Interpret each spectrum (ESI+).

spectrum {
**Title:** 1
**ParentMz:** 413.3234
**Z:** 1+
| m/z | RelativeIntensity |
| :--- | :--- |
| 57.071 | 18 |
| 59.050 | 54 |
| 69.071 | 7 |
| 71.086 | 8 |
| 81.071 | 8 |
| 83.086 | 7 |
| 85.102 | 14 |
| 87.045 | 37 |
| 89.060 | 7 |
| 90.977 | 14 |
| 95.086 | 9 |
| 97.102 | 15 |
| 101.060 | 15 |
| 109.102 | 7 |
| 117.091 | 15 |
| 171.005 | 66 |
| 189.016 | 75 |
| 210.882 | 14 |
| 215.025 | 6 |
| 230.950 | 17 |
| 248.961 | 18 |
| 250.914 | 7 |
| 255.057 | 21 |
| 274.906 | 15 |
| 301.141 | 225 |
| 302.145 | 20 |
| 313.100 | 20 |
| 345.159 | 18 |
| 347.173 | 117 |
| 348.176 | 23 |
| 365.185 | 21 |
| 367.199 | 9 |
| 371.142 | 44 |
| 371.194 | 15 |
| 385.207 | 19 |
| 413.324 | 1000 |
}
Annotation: Low-mass fragments fit 117.091 C6H13O2+, 101.060 C5H9O2+, 97.102 C7H13+, 87.045 C4H7O2+, 85.102 C6H13+. Retention 44.5 min.

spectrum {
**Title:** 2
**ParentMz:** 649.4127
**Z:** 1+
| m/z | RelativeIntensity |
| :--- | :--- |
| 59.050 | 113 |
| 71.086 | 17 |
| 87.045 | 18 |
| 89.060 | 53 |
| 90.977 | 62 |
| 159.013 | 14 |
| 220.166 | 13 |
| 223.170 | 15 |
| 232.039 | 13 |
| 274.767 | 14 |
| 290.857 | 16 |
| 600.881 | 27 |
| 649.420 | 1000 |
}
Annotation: Low-mass fragments fit 89.060 C4H9O2+, 87.045 C4H7O2+, 71.086 C5H11+. Retention 44.5 min.

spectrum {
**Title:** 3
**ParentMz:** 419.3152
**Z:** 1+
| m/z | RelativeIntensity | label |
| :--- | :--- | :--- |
| 57.071 | 552 | C4H9+ |
| 59.050 | 72 | C3H7O+ |
| 60.081 | 31 |  |
| 71.086 | 1000 | C5H11+ |
| 82.081 | 29 |  |
| 83.086 | 38 |  |
| 85.102 | 455 | C6H13+ |
| 89.060 | 36 |  |
| 90.977 | 134 |  |
| 95.086 | 33 |  |
| 101.060 | 116 | C5H9O2+ |
| 107.050 | 187 | C7H7O+ |
| 122.841 | 31 |  |
| 128.084 | 36 |  |
| 149.024 | 997 | C8H5O3+ |
| 149.099 | 27 |  |
| 177.069 | 29 |  |
| 209.765 | 33 |  |
| 212.906 | 49 |  |
| 230.916 | 34 |  |
| 238.218 | 158 |  |
| 260.199 | 50 |  |
| 278.210 | 272 |  |
| 304.311 | 28 |  |
| 329.195 | 66 |  |
| 336.073 | 33 |  |
| 339.264 | 62 |  |
| 345.178 | 117 |  |
| 387.236 | 975 |  |
| 387.282 | 36 |  |
| 388.239 | 54 |  |
}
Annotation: C26H43O4+; most likely C26H42O4 as [M+H]+. No structure assigned. Retention 44.7 min.
Possible structures for C26H42O4 [M+H]+ (probability): 0.08 Maxacalcitol, C=C1C(=CC=C2CCCC3(C)C2CCC3C(C)OCCC(C)(C)O)CC(O)CC1O | 0.06 Diisononyl phthalate, CC(C)CCCCCCOC(=O)c1ccccc1C(=O)OCCCCCCC(C)C | 0.86 other

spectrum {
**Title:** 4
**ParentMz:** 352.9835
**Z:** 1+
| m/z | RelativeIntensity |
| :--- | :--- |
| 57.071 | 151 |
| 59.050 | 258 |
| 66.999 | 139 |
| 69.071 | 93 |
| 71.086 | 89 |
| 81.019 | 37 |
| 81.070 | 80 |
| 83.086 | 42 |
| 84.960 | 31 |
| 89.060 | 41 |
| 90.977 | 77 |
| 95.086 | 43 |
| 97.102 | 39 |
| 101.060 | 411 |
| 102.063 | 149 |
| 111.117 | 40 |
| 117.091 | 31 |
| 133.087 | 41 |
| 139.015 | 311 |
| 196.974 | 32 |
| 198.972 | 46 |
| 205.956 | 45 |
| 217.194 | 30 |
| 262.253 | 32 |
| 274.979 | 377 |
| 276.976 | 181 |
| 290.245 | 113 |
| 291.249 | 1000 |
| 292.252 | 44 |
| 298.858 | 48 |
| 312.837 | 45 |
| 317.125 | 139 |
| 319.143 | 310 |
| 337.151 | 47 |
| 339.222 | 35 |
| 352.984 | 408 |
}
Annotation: Low-mass fragments fit 101.060 C5H9O2+, 81.070 C6H9+, 69.071 C5H9+. Retention 44.7 min.

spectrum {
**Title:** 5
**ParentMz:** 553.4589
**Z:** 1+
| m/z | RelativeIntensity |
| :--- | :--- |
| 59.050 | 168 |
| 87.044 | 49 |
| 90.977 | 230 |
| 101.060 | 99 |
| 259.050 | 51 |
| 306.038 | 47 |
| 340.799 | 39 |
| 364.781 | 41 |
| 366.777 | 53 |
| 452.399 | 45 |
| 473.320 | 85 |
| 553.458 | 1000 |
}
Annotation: Low-mass fragments fit 101.060 C5H9O2+, 87.044 C4H7O2+. Retention 44.9 min.

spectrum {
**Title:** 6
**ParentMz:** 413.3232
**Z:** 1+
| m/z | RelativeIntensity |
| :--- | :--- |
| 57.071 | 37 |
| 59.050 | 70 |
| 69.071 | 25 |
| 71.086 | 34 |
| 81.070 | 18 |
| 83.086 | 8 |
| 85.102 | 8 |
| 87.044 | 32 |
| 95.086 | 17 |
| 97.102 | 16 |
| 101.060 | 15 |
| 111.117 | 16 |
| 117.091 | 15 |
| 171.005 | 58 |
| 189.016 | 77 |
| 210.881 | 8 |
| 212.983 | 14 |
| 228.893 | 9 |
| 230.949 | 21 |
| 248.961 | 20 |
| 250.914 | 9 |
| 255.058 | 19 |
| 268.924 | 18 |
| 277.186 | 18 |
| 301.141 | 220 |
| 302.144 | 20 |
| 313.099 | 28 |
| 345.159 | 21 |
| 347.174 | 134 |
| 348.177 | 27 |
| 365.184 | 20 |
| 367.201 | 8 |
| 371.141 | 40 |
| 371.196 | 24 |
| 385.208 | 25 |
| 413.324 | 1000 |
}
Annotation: Low-mass fragments fit 117.091 C6H13O2+, 111.117 C8H15+, 101.060 C5H9O2+, 97.102 C7H13+, 95.086 C7H11+, 87.044 C4H7O2+, 81.070 C6H9+, 69.071 C5H9+. Retention 45.0 min.

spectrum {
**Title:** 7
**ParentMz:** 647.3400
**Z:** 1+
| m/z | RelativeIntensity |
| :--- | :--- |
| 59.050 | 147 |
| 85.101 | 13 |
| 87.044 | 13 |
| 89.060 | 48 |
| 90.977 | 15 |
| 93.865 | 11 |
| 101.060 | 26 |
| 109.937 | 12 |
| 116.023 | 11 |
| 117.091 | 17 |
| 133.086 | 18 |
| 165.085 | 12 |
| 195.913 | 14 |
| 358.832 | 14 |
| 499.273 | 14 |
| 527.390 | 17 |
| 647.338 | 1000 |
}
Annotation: Low-mass fragments fit 133.086 C6H13O3+, 101.060 C5H9O2+, 89.060 C4H9O2+, 87.044 C4H7O2+, 85.101 C6H13+. Retention 45.1 min.

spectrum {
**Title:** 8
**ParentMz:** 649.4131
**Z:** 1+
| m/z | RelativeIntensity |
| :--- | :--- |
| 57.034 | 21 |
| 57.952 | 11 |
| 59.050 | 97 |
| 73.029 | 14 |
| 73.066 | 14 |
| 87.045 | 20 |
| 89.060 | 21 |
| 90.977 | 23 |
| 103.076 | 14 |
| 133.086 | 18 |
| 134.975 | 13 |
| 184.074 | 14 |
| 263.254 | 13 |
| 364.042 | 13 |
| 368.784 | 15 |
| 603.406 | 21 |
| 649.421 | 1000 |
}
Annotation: Low-mass fragments fit 89.060 C4H9O2+, 87.045 C4H7O2+, 73.066 C4H9O+, 73.029 C3H5O2+, 59.050 C3H7O+. Retention 45.3 min.

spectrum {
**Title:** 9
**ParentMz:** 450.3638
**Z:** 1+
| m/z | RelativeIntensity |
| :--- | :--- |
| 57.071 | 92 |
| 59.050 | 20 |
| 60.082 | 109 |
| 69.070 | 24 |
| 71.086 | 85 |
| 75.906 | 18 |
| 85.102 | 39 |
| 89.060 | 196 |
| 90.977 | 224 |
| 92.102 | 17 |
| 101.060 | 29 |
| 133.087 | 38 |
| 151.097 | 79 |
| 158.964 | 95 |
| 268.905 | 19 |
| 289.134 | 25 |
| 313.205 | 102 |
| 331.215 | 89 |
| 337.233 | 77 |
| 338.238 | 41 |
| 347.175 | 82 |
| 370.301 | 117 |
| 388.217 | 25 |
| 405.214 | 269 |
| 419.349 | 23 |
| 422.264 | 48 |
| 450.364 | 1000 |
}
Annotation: Low-mass fragments fit 133.087 C6H13O3+, 101.060 C5H9O2+, 89.060 C4H9O2+, 69.070 C5H9+. Retention 45.3 min.

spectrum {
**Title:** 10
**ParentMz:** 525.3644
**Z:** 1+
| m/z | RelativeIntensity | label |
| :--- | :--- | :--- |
| 57.034 | 16 |  |
| 57.071 | 20 |  |
| 59.050 | 197 | C3H7O+ |
| 71.086 | 21 |  |
| 80.948 | 22 |  |
| 87.044 | 15 |  |
| 89.060 | 112 | C4H9O2+ |
| 90.977 | 116 |  |
| 91.045 | 11 |  |
| 101.060 | 1000 | C5H9O2+ |
| 102.064 | 18 |  |
| 109.101 | 11 |  |
| 115.076 | 11 |  |
| 117.091 | 13 |  |
| 133.086 | 25 |  |
| 232.929 | 20 |  |
| 250.939 | 13 |  |
| 303.910 | 14 |  |
| 336.806 | 19 |  |
| 338.801 | 47 |  |
| 340.799 | 69 |  |
| 342.802 | 14 |  |
| 345.176 | 53 | C13H29O10+ (C13H24 lost) |
| 364.780 | 18 |  |
| 366.777 | 55 |  |
| 368.774 | 14 |  |
| 445.265 | 21 |  |
}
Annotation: C26H53O10+; most likely C26H52O10 as [M+H]+. No structure assigned. Retention 45.3 min.
Possible structures for C26H52O10 [M+H]+ (probability): 0.07 CC(=O)OCC(C)OCC(C)OCC(C)OCC(C)OCC(C)OCC(C)OCC(C)OCC(C)O (in silico) | 0.05 CC(=O)OC(C)COC(C)COC(C)COC(C)COC(C)COC(C)COC(C)COC(C)CO (in silico) | 0.04 CC(=O)OCCCOCCCOCCCOCCCOCCCOCCCOCCCOCCCO | 0.84 other

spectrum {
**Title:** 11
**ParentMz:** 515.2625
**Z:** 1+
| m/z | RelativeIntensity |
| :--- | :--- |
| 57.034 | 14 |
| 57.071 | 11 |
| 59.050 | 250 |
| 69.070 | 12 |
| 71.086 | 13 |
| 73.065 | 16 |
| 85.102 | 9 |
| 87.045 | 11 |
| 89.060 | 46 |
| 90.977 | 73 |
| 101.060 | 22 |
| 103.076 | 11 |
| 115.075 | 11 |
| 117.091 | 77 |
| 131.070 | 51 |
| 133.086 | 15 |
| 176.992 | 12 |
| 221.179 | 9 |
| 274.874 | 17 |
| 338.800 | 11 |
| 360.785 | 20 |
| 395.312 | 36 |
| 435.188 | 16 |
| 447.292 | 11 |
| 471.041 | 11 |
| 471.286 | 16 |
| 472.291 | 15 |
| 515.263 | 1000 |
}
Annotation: Low-mass fragments fit 133.086 C6H13O3+, 131.070 C6H11O3+, 117.091 C6H13O2+, 101.060 C5H9O2+, 89.060 C4H9O2+, 73.065 C4H9O+, 71.086 C5H11+. Retention 45.4 min.

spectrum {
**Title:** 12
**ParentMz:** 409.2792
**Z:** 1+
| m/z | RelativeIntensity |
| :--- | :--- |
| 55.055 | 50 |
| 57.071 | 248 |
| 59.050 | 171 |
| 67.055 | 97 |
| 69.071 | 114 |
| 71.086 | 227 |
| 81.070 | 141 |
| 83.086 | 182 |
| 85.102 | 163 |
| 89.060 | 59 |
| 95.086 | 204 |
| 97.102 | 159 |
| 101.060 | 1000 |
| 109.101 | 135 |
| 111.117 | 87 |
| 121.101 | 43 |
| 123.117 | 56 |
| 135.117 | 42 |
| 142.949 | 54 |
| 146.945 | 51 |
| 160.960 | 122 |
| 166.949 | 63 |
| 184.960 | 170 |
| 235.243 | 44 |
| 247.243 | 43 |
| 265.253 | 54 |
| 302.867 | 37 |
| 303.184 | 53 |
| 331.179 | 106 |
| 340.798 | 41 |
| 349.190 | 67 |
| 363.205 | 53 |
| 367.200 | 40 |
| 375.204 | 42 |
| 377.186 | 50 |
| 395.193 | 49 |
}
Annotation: Formula candidates: C20H41O8+ 0.55. The first would be C20H40O8 as [M+H]+. Assuming C20H41O8+: fragments: 265.253 C18H33O+, 247.243 C18H31+, 235.243 C17H31+, 135.117 C10H15+, 123.117 C9H15+, 121.101 C9H13+, 111.117 C8H15+, 109.101 C8H13+, 101.060 C5H9O2+, 97.102 C7H13+, 95.086 C7H11+, 89.060 C4H9O2+, 85.102 C6H13+, 83.086 C6H11+, 81.070 C6H9+, 71.086 C5H11+, 69.071 C5H9+, 67.055 C5H7+, 59.050 C3H7O+, 57.071 C4H9+, 55.055 C4H7+. Retention 45.6 min.

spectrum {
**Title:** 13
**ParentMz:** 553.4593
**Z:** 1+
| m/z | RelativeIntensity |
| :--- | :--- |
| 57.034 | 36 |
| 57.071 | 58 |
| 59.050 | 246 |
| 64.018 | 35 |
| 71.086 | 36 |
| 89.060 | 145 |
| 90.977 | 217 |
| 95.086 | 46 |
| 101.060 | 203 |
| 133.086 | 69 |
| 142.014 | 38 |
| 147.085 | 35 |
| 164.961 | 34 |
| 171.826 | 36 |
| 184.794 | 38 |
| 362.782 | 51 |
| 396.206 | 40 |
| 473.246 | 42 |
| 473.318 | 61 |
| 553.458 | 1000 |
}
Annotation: Low-mass fragments fit 133.086 C6H13O3+, 101.060 C5H9O2+, 95.086 C7H11+, 89.060 C4H9O2+, 71.086 C5H11+, 59.050 C3H7O+, 57.034 C3H5O+. Retention 45.6 min.

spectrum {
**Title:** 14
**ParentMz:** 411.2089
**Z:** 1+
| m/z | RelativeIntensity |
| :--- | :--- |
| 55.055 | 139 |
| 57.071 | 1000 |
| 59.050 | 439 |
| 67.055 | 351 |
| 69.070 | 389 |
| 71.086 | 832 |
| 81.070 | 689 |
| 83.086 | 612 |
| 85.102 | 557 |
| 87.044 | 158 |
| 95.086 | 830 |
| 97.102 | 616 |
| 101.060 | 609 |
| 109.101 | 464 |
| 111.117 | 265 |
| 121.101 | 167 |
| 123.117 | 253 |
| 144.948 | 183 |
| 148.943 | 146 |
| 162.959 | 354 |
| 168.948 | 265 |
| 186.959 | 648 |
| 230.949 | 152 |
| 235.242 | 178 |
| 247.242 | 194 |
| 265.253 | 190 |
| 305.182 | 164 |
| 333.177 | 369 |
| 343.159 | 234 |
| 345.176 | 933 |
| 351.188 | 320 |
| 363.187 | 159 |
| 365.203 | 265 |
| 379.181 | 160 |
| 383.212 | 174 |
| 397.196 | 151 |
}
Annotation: Precursor loses C2H4O2 to 351.188. Low-mass fragments fit 123.117 C9H15+, 121.101 C9H13+, 111.117 C8H15+, 109.101 C8H13+, 101.060 C5H9O2+, 97.102 C7H13+, 95.086 C7H11+, 87.044 C4H7O2+, 85.102 C6H13+, 83.086 C6H11+, 81.070 C6H9+, 71.086 C5H11+, 69.070 C5H9+, 67.055 C5H7+, 55.055 C4H7+. Retention 45.6 min.

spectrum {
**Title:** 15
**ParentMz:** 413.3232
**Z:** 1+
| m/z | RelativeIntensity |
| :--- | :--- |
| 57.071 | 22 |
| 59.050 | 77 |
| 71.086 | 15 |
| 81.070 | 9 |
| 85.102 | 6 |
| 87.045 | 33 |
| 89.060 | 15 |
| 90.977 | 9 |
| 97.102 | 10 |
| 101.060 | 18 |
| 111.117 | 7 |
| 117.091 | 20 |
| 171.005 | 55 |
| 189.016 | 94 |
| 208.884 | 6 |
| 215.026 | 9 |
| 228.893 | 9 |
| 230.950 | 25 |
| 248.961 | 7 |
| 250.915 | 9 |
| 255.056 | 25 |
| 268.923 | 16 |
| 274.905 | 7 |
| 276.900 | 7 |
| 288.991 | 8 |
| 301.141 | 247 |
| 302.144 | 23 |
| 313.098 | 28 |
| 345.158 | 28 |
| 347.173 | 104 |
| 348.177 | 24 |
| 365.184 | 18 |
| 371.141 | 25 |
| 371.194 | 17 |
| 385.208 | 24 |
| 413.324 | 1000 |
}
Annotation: Low-mass fragments fit 117.091 C6H13O2+, 101.060 C5H9O2+, 89.060 C4H9O2+, 87.045 C4H7O2+. Retention 46.1 min.

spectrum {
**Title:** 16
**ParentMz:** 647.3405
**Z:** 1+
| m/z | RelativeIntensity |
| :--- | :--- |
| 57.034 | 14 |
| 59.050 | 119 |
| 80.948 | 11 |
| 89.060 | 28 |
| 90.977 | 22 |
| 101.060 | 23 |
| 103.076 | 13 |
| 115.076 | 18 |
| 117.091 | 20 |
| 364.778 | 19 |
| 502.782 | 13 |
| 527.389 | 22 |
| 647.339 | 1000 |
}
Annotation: Low-mass fragments fit 117.091 C6H13O2+, 115.076 C6H11O2+, 103.076 C5H11O2+, 101.060 C5H9O2+, 89.060 C4H9O2+, 57.034 C3H5O+. Retention 46.1 min.

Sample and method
Sample origin: Bathymodiolus gladius
Acquired on: Q Exactive
Study design: Gill tissue from different Bathymodiolus mussel species was extracted to profile lipids and secondary metabolites by LC-MS/MS. The design compares species, with several individuals per species.
Preparation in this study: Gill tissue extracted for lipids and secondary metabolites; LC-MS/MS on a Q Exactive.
Sample metadata: material: gill tissue
Dataset: Bathymodiolus comp
Tags: metabolomics
MassIVE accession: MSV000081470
